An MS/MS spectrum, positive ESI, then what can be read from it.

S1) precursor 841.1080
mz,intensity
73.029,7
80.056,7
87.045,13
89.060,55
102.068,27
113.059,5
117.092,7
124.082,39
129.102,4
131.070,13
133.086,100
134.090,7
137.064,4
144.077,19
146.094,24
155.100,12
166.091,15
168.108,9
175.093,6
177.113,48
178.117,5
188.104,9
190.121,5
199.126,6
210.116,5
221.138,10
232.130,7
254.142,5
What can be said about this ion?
By mass alone: 117.092 C6H13O2+, 89.060 C4H9O2+. RT = 4.9 min

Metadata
Organism: Homo sapiens
Instrument: impact
Study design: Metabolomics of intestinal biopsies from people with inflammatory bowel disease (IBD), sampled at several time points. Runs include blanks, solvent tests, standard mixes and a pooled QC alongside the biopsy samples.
Clinical group: inflammatory bowel disease
Material: intestinal biopsy
Tags: IBD, Biopsy, GNPS, metabolomics
